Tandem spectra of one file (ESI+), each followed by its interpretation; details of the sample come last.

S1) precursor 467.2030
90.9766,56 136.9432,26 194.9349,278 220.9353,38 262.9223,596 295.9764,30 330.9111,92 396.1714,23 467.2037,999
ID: Tentative composition C25H32NaO7+. This ion alone may not settle the call. It comes off at 264 s.

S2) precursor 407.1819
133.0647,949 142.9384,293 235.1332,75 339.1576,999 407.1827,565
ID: Tentative composition C23H28NaO5+. This ion alone may not settle the call. (p = 0.65). It comes off at 314 s.
Fragment ions: m/z 133.0647 C9H9O+; m/z 235.1332 C14H19O3+; m/z 407.1827 C23H28NaO5+ (precursor)

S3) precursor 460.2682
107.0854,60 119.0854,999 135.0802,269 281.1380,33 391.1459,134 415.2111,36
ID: [M+Na]+ of C25H35N5O2; best candidate, uncertain: N=C(N)c1ccc(OCCCC2CCN(CCCOc3ccc(C(=N)N)cc3)CC2)cc1. A better scan would help confirm this. (p = 0.59). It comes off at 274 s.
Ranked candidates for C25H35N5O2 [M+Na]+: 0.59 N=C(N)c1ccc(OCCCC2CCN(CCCOc3ccc(C(=N)N)cc3)CC2)cc1; 0.41 none of these
Fragment ions: m/z 107.0854 C8H11+; m/z 119.0854 C9H11+; m/z 135.0802 C9H11O+

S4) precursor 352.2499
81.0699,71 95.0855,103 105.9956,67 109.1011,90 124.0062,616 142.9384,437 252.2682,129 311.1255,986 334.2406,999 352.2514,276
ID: Tentative composition C17H38NO4S+. (p = 0.52). It comes off at 275 s.
Ranked candidates for C17H37NO4S [M+H]+: 0.29 Capnine, CC(C)CCCCCCCCCCCC(O)C(N)CS(=O)(=O)O; 0.71 none of these
Fragment ions: m/z 81.0699 C6H9+; m/z 95.0855 C7H11+; m/z 105.9956 C2H4NO2S+; m/z 109.1011 C8H13+; m/z 124.0062 C2H6NO3S+; m/z 252.2682 C17H34N+ loss of H4O4S; m/z 334.2406 C17H36NO3S+ loss of H2O; m/z 352.2514 C17H38NO4S+ (precursor)

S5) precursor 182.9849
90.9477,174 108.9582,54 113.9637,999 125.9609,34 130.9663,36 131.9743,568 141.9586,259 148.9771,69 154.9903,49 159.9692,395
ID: Reads as iron adduct ion (FeC5H7N2O2+). (p = 0.91). It comes off at 290 s.

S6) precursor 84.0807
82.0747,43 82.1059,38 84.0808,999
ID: The ion is C5H10N+. A better scan would help confirm this. It comes off at 261 s.

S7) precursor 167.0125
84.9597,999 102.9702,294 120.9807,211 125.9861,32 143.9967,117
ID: Likely inorganic or metal-containing ion. (p = 0.80). It comes off at 315 s.

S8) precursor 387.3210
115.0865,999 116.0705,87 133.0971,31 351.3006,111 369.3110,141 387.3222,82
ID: Tentatively 3-hydroxyhexadecanoyl ornithine, CCCCCCCCCCCCCC(O)CC(=O)NC(CCCN)C(=O)O or a related isomer (C21H42N2O4, [M+H]+). Likely class: Carboxylic acids and derivatives. (p = 0.62). It comes off at 263 s.
Ranked candidates for C21H42N2O4 [M+H]+: 0.62 3-hydroxyhexadecanoyl ornithine, CCCCCCCCCCCCCC(O)CC(=O)NC(CCCN)C(=O)O; 0.38 none of these
Fragment ions: m/z 115.0865 C5H11N2O+; m/z 116.0705 C5H10NO2+; m/z 351.3006 C21H39N2O2+ loss of 2 H2O; m/z 369.3110 C21H41N2O3+ loss of H2O; m/z 387.3222 C21H43N2O4+ (precursor)

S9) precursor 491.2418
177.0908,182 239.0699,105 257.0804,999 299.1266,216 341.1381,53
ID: Likely formula C30H34O6 ([M+H]+, ion C30H35O6+). (p = 0.76). It comes off at 307 s.
Fragment ions: m/z 177.0908 C11H13O2+; m/z 239.0699 C15H11O3+; m/z 257.0804 C15H13O4+; m/z 299.1266 C18H19O4+; m/z 341.1381 C20H21O5+

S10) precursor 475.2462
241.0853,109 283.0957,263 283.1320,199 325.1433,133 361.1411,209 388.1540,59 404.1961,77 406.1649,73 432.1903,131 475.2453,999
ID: Ranked ion formulas (unconfirmed): C22H39N2O7S+ (score 0.11, explains 82%). It comes off at 296 s.

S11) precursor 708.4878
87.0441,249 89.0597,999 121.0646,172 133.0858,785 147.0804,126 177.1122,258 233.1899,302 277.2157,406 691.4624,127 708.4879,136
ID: [M+NH4]+ of C36H66O12; best candidate, uncertain: Octoxynol-11, CC(C)(C)CC(C)(C)c1ccc(OCCOCCOCCOCCOCCOCCOCCOCCOCCOCCOCCO)cc1. (p = 0.58). It comes off at 313 s.
Ranked candidates for C36H66O12 [M+NH4]+: 0.58 Octoxynol-11, CC(C)(C)CC(C)(C)c1ccc(OCCOCCOCCOCCOCCOCCOCCOCCOCCOCCOCCO)cc1; 0.08 CCCCCCCCc1ccc(OCCOCCOCCOCCOCCOCCOCCOCCOCCOCCOCCO)cc1; 0.34 none of these
Fragment ions: m/z 87.0441 C4H7O2+; m/z 89.0597 C4H9O2+; m/z 121.0646 C8H9O+; m/z 133.0858 C6H13O3+; m/z 147.0804 C10H11O+; m/z 177.1122 C8H17O4+; m/z 233.1899 C16H25O+; m/z 277.2157 C18H29O2+; m/z 691.4624 C36H67O12+ loss of NH3; m/z 708.4879 C36H70NO12+ (precursor)

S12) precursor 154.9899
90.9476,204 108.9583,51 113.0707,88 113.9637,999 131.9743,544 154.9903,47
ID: Likely inorganic or metal-containing ion. (p = 0.80). It comes off at 303 s.

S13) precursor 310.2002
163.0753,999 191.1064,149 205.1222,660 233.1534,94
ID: Ranked ion formulas (unconfirmed): C17H28NO4+ (score 0.85, explains 95%). Assuming C17H28NO4+: fragments: 233.1534 C15H21O2+, 205.1222 C13H17O2+, 191.1064 C12H15O2+, 163.0753 C10H11O2+. It comes off at 262 s.

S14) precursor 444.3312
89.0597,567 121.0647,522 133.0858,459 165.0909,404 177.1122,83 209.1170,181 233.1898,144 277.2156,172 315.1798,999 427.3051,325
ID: [M+NH4]+ of C24H42O6, probably CC(C)(C)CC(C)(C)c1ccc(OCCOCCOCCOCCOCCO)cc1. Likely class: Benzene and substituted derivatives. (p = 0.77). It comes off at 315 s.
Ranked candidates for C24H42O6 [M+NH4]+: 0.77 CC(C)(C)CC(C)(C)c1ccc(OCCOCCOCCOCCOCCO)cc1; 0.23 none of these
Fragment ions: m/z 121.0647 C8H9O+; m/z 165.0909 C10H13O2+; m/z 209.1170 C12H17O3+; m/z 233.1898 C16H25O+ (*CCOc1ccc(C(C)(C)CC(C)(C)C)cc1); m/z 315.1798 C16H27O6+ (*c1ccc(OCCOCCOCCOCCOCCO)cc1); m/z 427.3051 C24H43O6+ loss of NH3

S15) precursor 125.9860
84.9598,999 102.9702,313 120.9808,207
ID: Reads as calcium adduct ion (CaC3H4NO2+). (p = 0.65). It comes off at 290 s.

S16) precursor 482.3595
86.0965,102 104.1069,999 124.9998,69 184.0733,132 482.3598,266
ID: Probably LPC O-16:0, C24H52NO6P, as [M+H]+. (p = 0.84). It comes off at 310 s.
Fragment ions: m/z 86.0965 C5H12N+; m/z 104.1069 C5H14NO+; m/z 124.9998 C2H6O4P+; m/z 184.0733 C5H15NO4P+; m/z 482.3598 C24H53NO6P+ (precursor)

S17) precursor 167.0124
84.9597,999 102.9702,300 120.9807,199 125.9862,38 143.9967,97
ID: Likely inorganic or metal-containing ion. (p = 0.80). It comes off at 266 s.

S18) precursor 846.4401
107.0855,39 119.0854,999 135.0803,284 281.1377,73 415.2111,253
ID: Tentative composition C48H64NO12+. This ion alone may not settle the call. (p = 0.63). It comes off at 269 s.
Fragment ions: m/z 119.0854 C9H11+; m/z 135.0803 C9H11O+; m/z 281.1377 C15H21O5+; m/z 415.2111 C24H31O6+

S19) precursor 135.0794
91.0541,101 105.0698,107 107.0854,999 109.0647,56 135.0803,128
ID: Likely formula C9H10O ([M+H]+, ion C9H11O+). (p = 0.88). It comes off at 267 s.
Ranked candidates for C9H10O [M+H]+: 0.15 3,4-Dimethylbenzaldehyde, Cc1ccc(C=O)cc1C; 0.07 2,4-Dimethylbenzaldehyde, Cc1ccc(C=O)c(C)c1; 0.04 3,5-Dimethylbenzaldehyde, Cc1cc(C)cc(C=O)c1; 0.74 none of these
Fragment ions: m/z 91.0541 C7H7+ loss of C2H4O; m/z 105.0698 C8H9+ loss of CH2O; m/z 107.0854 C8H11+ loss of CO; m/z 109.0647 C7H9O+ loss of C2H2; m/z 135.0803 C9H11O+ (precursor)

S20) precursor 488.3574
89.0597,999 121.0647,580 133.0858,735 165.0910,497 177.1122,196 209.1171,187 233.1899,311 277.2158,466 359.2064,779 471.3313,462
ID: [M+NH4]+ of C26H46O7, probably CC(C)(C)CC(C)(C)c1ccc(OCCOCCOCCOCCOCCOCCO)cc1. Likely class: Benzene and substituted derivatives. (p = 0.78). It comes off at 315 s.
Ranked candidates for C26H46O7 [M+NH4]+: 0.78 CC(C)(C)CC(C)(C)c1ccc(OCCOCCOCCOCCOCCOCCO)cc1; 0.22 none of these
Fragment ions: m/z 121.0647 C8H9O+; m/z 165.0910 C10H13O2+; m/z 209.1171 C12H17O3+; m/z 233.1899 C16H25O+ (*CCOc1ccc(C(C)(C)CC(C)(C)C)cc1); m/z 359.2064 C18H31O7+ (*c1ccc(OCCOCCOCCOCCOCCOCCO)cc1); m/z 471.3313 C26H47O7+ loss of NH3

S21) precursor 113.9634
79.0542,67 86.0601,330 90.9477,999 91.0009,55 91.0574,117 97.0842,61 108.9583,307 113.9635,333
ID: No annotation. It comes off at 272 s.

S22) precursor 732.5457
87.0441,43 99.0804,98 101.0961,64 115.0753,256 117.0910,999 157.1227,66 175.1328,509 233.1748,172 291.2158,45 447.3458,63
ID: [M+NH4]+ of C36H74O13, probably PPG (12), CC(O)COC(C)COC(C)COC(C)COC(C)COC(C)COC(C)COC(C)COC(C)COC(C)COC(C)COC(C)CO. (p = 0.89). It comes off at 289 s.
Ranked candidates for C36H74O13 [M+NH4]+: 0.89 PPG (12), CC(O)COC(C)COC(C)COC(C)COC(C)COC(C)COC(C)COC(C)COC(C)COC(C)COC(C)COC(C)CO; 0.11 none of these
Fragment ions: m/z 87.0441 C4H7O2+; m/z 99.0804 C6H11O+; m/z 101.0961 C6H13O+; m/z 115.0753 C6H11O2+; m/z 117.0910 C6H13O2+; m/z 157.1227 C9H17O2+; m/z 175.1328 C9H19O3+; m/z 233.1748 C12H25O4+; m/z 291.2158 C15H31O5+

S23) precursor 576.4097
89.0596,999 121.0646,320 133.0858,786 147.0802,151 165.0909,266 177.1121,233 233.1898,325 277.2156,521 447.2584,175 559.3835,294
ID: [M+NH4]+ of C30H54O9; best candidate, uncertain: Anapoe-X-114, CC(C)(C)CC(C)(C)c1ccc(OCCOCCOCCOCCOCCOCCOCCOCCO)cc1. (p = 0.53). It comes off at 314 s.
Ranked candidates for C30H54O9 [M+NH4]+: 0.53 Anapoe-X-114, CC(C)(C)CC(C)(C)c1ccc(OCCOCCOCCOCCOCCOCCOCCOCCO)cc1; 0.11 CCCCCCCCc1ccc(OCCOCCOCCOCCOCCOCCOCCOCCO)cc1; 0.36 none of these
Fragment ions: m/z 89.0596 C4H9O2+; m/z 121.0646 C8H9O+; m/z 133.0858 C6H13O3+; m/z 147.0802 C10H11O+; m/z 165.0909 C10H13O2+; m/z 177.1121 C8H17O4+; m/z 233.1898 C16H25O+; m/z 277.2156 C18H29O2+; m/z 447.2584 C22H39O9+; m/z 559.3835 C30H55O9+ loss of NH3

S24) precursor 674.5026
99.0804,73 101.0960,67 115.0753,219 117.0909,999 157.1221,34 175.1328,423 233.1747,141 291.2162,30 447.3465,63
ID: [M+NH4]+ of C33H68O12, probably PPG (11), CC(O)COC(C)COC(C)COC(C)COC(C)COC(C)COC(C)COC(C)COC(C)COC(C)COC(C)CO. Likely class: Organooxygen compounds. (p = 0.71). It comes off at 274 s.
Ranked candidates for C33H68O12 [M+NH4]+: 0.71 PPG (11), CC(O)COC(C)COC(C)COC(C)COC(C)COC(C)COC(C)COC(C)COC(C)COC(C)COC(C)CO; 0.29 none of these
Fragment ions: m/z 99.0804 C6H11O+; m/z 101.0960 C6H13O+; m/z 115.0753 C6H11O2+; m/z 117.0909 C6H13O2+; m/z 175.1328 C9H19O3+; m/z 233.1747 C12H25O4+

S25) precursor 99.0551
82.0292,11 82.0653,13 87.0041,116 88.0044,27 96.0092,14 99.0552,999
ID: The ion is C4H7N2O+. A better scan would help confirm this. It comes off at 262 s.

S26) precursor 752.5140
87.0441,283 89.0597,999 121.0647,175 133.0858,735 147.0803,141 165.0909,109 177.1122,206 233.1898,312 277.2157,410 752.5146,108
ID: [M+NH4]+ of C38H70O13; best candidate, uncertain: CC(C)(C)CC(C)(C)c1ccc(OCCOCCOCCOCCOCCOCCOCCOCCOCCOCCOCCOCCO)cc1. Likely class: Benzene and substituted derivatives. (p = 0.59). It comes off at 312 s.
Ranked candidates for C38H70O13 [M+NH4]+: 0.59 CC(C)(C)CC(C)(C)c1ccc(OCCOCCOCCOCCOCCOCCOCCOCCOCCOCCOCCOCCO)cc1; 0.08 CCCCCCCCc1ccc(OCCOCCOCCOCCOCCOCCOCCOCCOCCOCCOCCOCCO)cc1; 0.33 none of these
Fragment ions: m/z 87.0441 C4H7O2+; m/z 89.0597 C4H9O2+; m/z 121.0647 C8H9O+; m/z 133.0858 C6H13O3+; m/z 147.0803 C10H11O+; m/z 165.0909 C10H13O2+; m/z 177.1122 C8H17O4+; m/z 233.1898 C16H25O+; m/z 277.2157 C18H29O2+; m/z 752.5146 C38H74NO13+ (precursor)

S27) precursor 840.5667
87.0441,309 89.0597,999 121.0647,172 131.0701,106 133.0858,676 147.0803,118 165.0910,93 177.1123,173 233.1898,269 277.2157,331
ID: Likely formula C42H78O15 ([M+NH4]+, ion C42H82NO15+). (p = 0.74). It comes off at 311 s.
Ranked candidates for C42H78O15 [M+NH4]+: 0.30 Triton X-100.14, CC(C)(C)CC(C)(C)c1ccc(OCCOCCOCCOCCOCCOCCOCCOCCOCCOCCOCCOCCOCCOCCO)cc1; 0.15 CCCCCCCCc1ccc(OCCOCCOCCOCCOCCOCCOCCOCCOCCOCCOCCOCCOCCOCCO)cc1; 0.55 none of these
Fragment ions: m/z 87.0441 C4H7O2+; m/z 89.0597 C4H9O2+; m/z 121.0647 C8H9O+; m/z 131.0701 C6H11O3+; m/z 133.0858 C6H13O3+; m/z 147.0803 C10H11O+; m/z 165.0910 C10H13O2+; m/z 177.1123 C8H17O4+; m/z 233.1898 C16H25O+; m/z 277.2157 C18H29O2+

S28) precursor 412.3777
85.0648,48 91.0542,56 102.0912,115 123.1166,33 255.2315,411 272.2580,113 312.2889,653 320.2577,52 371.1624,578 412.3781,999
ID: Likely formula C25H49NO3 ([M+H]+, ion C25H50NO3+). (p = 0.87). It comes off at 312 s.
Ranked candidates for C25H49NO3 [M+H]+: 0.18 CCCCCCCCCCCCCC(=O)OCCN1C(C)(C)CC(O)CC1(C)C (in silico); 0.82 none of these
Fragment ions: m/z 85.0648 C5H9O+; m/z 91.0542 C7H7+; m/z 102.0912 C5H12NO+; m/z 123.1166 C9H15+; m/z 255.2315 C16H31O2+; m/z 272.2580 C16H34NO2+; m/z 312.2889 C19H38NO2+; m/z 412.3781 C25H50NO3+ (precursor)

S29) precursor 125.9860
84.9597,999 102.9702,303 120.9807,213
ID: Reads as calcium adduct ion (CaC3H4NO2+). (p = 0.65). It comes off at 264 s.

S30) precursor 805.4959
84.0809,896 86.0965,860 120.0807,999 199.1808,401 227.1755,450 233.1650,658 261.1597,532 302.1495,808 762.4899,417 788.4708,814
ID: Tentative composition C43H65N8O7+. (p = 0.80). It comes off at 280 s.
Fragment ions: m/z 84.0809 C5H10N+; m/z 86.0965 C5H12N+; m/z 120.0807 C8H10N+; m/z 199.1808 C11H23N2O+; m/z 227.1755 C12H23N2O2+; m/z 233.1650 C14H21N2O+; m/z 261.1597 C15H21N2O2+; m/z 302.1495 C16H20N3O3+; m/z 762.4899 C42H64N7O6+ loss of HNCO; m/z 788.4708 C43H62N7O7+ loss of NH3

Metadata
Source: Homo sapiens
Acquired on: Q Exactive
Sample metadata: material: tooth powder; clinical group: no disease reported; method: C18 reverse phase, ESI positive, Q Exactive; extract: methanol-water (1:1)
Title: phase2 1000 teeth
Repository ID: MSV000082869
